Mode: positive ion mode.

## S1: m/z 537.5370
- +++ [over 40%]: 282.2796 [C18H36NO+]
- ++ [10 to 40%]: 264.2690 [C18H34N+]; 281.2955 [C18H37N2+]; 283.2829; 299.3061 [C18H39N2O+]
- + [up to 10%]: 300.3096
Call: [M+H]+ of C34H68N2O2; a weak lead is N-[2-(hexadecanoylamino)ethyl]hexadecanamide, CCCCCCCCCCCCCCCC(=O)NCCNC(=O)CCCCCCCCCCCCCCC or something close to it. Likely class: Fatty Acyls. Estimated probability 0.68. tR 7.7 min.
Candidates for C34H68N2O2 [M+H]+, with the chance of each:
N-[2-(hexadecanoylamino)ethyl]hexadecanamide, CCCCCCCCCCCCCCCC(=O)NCCNC(=O)CCCCCCCCCCCCCCC 0.68
none of these 0.32

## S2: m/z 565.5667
- +++ [over 40%]: 282.2795 [C18H36NO+]; 310.3109 [C20H40NO+]
- ++ [10 to 40%]: 281.2954 [C18H37N2+]; 283.2829; 299.3061 [C18H39N2O+]; 309.3268 [C20H41N2+]; 311.3142; 327.3373 [C20H43N2O+]
- + [up to 10%]: 300.3096; 328.3408; 565.5674 [C36H73N2O2+ precursor]
Call: [M+H]+ of C36H72N2O2; probably N-[2-(hexadecanoylamino)ethyl]octadecanamide, CCCCCCCCCCCCCCCCCC(=O)NCCNC(=O)CCCCCCCCCCCCCCC or a near isomer. Likely class: Fatty Acyls. Estimated probability 0.73. tR 7.7 min.
Candidates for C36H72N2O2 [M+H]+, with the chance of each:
N-[2-(hexadecanoylamino)ethyl]octadecanamide, CCCCCCCCCCCCCCCCCC(=O)NCCNC(=O)CCCCCCCCCCCCCCC 0.73
none of these 0.27

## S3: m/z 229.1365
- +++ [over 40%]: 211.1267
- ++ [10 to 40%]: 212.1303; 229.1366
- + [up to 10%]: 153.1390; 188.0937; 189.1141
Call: Neutral losses: H2O to 211.1267. Small ions: 153.1390 C9H17N2+. Tentative formulas, best first: C11H21N2OS+ (score 0.37, explains 32%). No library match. tR 7.7 min.

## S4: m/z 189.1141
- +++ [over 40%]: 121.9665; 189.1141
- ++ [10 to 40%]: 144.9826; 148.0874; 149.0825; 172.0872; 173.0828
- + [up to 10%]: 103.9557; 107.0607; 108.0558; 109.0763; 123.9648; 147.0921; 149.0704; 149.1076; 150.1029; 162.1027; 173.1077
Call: Ion formula probably C10H13N4+. A better scan would help confirm this. tR 7.7 min.

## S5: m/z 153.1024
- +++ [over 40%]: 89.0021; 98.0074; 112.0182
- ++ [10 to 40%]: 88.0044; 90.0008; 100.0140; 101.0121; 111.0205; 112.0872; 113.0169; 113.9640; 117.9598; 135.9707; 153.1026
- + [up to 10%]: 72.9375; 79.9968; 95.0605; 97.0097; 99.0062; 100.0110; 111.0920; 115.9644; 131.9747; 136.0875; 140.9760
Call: Ion formula probably C8H13N2O+. A better scan would help confirm this. Some main peaks are unassigned, so the spectrum may be mixed. tR 7.7 min.

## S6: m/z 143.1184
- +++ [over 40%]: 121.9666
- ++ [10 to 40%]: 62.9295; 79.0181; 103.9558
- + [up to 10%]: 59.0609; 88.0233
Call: Small ions: 59.0609 C2H7N2+. Formula: undetermined. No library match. tR 7.7 min.

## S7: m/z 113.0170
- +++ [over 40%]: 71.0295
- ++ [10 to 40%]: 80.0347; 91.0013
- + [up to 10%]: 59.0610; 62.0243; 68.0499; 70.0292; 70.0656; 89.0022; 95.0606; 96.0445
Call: Formula: undetermined. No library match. tR 7.7 min.

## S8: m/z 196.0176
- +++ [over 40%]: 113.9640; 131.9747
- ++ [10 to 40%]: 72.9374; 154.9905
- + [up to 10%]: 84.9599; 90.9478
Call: Likely inorganic or metal-containing ion. Estimated probability 0.80. tR 7.8 min.

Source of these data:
Organism or sample type: Mus musculus
Acquired on: Q Exactive
Material: feces
Study: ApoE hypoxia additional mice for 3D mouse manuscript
